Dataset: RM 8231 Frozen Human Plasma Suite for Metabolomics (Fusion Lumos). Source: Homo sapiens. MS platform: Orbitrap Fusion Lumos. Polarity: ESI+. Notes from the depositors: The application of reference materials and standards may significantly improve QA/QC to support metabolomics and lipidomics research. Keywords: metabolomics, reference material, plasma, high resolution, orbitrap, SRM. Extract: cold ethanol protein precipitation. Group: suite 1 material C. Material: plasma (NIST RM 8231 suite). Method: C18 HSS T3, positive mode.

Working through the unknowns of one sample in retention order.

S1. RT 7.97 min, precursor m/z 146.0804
55.0539 (350, C4H7+), 56.0491 (515, C3H6N+), 58.9946 (428), 71.0486 (348, C4H7O+), 72.0519 (336), 81.0328 (446, C5H5O+), 82.0644 (631, C5H8N+), 83.0484 (338, C5H7O+), 84.0437 (310, C4H6NO+), 86.0594 (535, C4H8NO+), 88.0209 (727), 91.0535 (686), 100.0467 (699), 100.0749 (968, C5H10NO+), 118.0314 (341), 118.0643 (999), 128.0698 (402, C6H10NO2+), 146.0804 (494, C6H12NO3+ precursor)
Best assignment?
Ion formula probably C6H12NO3+.

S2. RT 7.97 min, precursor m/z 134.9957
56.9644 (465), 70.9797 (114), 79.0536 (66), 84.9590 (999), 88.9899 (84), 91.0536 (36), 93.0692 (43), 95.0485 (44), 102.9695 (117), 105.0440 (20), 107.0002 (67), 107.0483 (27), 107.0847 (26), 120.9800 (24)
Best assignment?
Probably not a sample metabolite as such: calcium adduct ion, CaC2H7O4+.

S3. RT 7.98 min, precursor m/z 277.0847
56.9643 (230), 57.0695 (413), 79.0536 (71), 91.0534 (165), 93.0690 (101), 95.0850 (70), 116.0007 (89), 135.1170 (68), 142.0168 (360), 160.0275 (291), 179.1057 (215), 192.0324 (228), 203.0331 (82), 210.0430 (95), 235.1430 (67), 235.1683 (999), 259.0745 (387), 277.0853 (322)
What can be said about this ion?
Probably not a sample metabolite as such: calcium adduct ion, CaC12H17N2O3+.

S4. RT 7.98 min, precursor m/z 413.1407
51.9262 (36), 57.0695 (49, C4H9+), 70.1037 (40), 108.0218 (39), 120.0646 (121, C4H10NO3+ (piece *NC(C(=O)O)C(C)O)), 136.0607 (999, C5H6N5+ protonated adenine), 162.0399 (841, C6H4N5O+), 171.0038 (108), 189.0146 (182), 257.1181 (48), 269.1016 (54, C14H13N4O2+), 281.0979 (531, C10H13N6O4+ (piece *n1cnc2c(NC(=O)NC(C(=O)O)C(C)O)ncnc21)), 301.1394 (481, C14H17N6O2+)
Which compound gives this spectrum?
Likely N6-Threonylcarbamoyladenosine, CC(O)C(NC(=O)Nc1ncnc2c1ncn2C1OC(CO)C(O)C1O)C(=O)O (C15H20N6O8, [M+H]+). Class: Purine nucleosides.
Chance of each structure for C15H20N6O8 [M+H]+: N6-Threonylcarbamoyladenosine, CC(O)C(NC(=O)Nc1ncnc2c1ncn2C1OC(CO)C(O)C1O)C(=O)O: 0.73 | something else: 0.27

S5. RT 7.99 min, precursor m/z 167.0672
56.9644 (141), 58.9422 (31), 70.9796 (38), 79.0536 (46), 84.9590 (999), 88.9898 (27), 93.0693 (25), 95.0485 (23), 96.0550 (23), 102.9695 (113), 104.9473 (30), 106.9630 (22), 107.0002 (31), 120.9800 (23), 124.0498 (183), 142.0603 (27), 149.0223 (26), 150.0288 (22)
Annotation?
Likely inorganic or metal-containing ion. This scan alone may not settle the call.

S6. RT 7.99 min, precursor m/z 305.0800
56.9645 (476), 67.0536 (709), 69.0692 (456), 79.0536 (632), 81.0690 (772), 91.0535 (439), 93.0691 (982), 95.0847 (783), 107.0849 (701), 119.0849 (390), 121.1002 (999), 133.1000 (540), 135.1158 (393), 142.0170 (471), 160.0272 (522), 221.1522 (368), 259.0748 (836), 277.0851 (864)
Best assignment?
Mass differences fit CO to 277.0851, CH2O2 to 259.0748. Low-mass fragments fit 121.1002 C9H13+, 119.0849 C9H11+, 107.0849 C8H11+, 95.0847 C7H11+, 93.0691 C7H9+, 91.0535 C7H7+, 81.0690 C6H9+, 79.0536 C6H7+, 69.0692 C5H9+, 67.0536 C5H7+. Possible markers: 91.0535 (benzyl or tropylium). Ranked ion formulas (unconfirmed): C13H19Cl2N2O2+ (score 0.41, explains 92%).

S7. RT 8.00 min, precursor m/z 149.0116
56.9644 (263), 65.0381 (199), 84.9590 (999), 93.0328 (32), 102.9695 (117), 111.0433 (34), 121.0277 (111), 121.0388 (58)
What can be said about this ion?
Probably not a sample metabolite as such: calcium adduct ion, CaC3H9O4+. This scan alone may not settle the call.

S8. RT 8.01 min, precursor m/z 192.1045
55.9341 (50), 56.9644 (135), 61.0102 (232, C2H5S+), 69.0694 (999, C5H9+), 73.0642 (169, C4H9O+), 79.0541 (54, C6H7+), 97.0643 (108, C6H9O+), 103.0536 (40), 105.0696 (56, C8H9+), 115.0745 (144, C6H11O2+), 118.0649 (53), 144.0800 (39), 145.9659 (47), 146.0590 (71), 146.0959 (134), 164.0701 (56), 175.0781 (79, C8H15O2S+), 192.1010 (120)
What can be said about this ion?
Ion formula probably C8H18NO2S+.
